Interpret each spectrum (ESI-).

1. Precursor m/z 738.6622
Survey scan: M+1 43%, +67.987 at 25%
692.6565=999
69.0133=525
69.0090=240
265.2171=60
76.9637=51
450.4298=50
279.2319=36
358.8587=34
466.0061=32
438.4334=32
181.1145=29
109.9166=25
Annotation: Neutral losses: CH2O2 to 692.6565. It comes off at 1492 s. CE 21.5.

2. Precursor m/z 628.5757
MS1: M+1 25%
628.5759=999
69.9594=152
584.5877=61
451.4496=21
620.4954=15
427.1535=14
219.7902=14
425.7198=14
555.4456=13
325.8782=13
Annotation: Likely inorganic or metal-containing ion. Confidence 0.65. It comes off at 1518 s. CE 21.5.

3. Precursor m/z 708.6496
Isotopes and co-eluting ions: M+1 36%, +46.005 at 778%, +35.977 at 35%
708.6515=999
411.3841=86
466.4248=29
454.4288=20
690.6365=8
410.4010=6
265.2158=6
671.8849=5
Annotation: Ion formula probably C44H86NO5-. Another ion of the same compound would help confirm this. Confidence 0.76. It comes off at 1448 s. CE 21.5.
Peak assignments: 708.6515 C44H86NO5- precursor; 411.3841 C26H51O3-; 410.4010 C26H52NO2-

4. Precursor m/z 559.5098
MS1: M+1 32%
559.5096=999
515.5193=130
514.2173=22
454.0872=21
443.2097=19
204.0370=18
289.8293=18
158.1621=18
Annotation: Neutral losses: CO2 to 515.5193. Tentative formulas, best first: C37H67O3- (30% of fragment height). It comes off at 1492 s. CE 21.5.

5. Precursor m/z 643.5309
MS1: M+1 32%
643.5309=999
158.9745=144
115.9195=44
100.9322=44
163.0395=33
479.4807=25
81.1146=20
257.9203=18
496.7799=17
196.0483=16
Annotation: Likely inorganic or metal-containing ion. Confidence 0.65. It comes off at 1468 s. CE 21.5.

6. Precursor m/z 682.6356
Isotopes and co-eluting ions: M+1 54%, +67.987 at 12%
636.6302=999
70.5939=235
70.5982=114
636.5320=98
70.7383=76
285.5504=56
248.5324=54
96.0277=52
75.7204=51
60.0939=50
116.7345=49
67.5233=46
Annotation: Ion formula C42H84NO5-; adduct and structure open. Confidence 0.99. It comes off at 1465 s. CE 21.5.
Peak assignments: 636.6302 C41H82NO3-

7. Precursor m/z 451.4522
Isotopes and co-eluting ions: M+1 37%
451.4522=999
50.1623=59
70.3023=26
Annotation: Ion formula probably C30H59O2-. Another ion of the same compound would help confirm this. It comes off at 1510 s. CE 21.5.

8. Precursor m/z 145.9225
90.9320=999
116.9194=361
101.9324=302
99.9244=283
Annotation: Likely inorganic or metal-containing ion. Confidence 0.80. The spectrum may be mixed. It comes off at 1457 s. CE 21.5.

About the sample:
Species: Solanum lycopersicum
MS platform: Thermo Q Exactive Plus Orbitrap
This injection: extract: isopropanol/chloroform/methanol lipid extraction; method: C30 reversed phase, negative mode; material: roots; treatment: hypoxia (48 h waterlogging); strain: Moneymaker; chromatography: Reversed phase; Thermo Accucore C30 (150 x 2.1mm,2.6um)
Project: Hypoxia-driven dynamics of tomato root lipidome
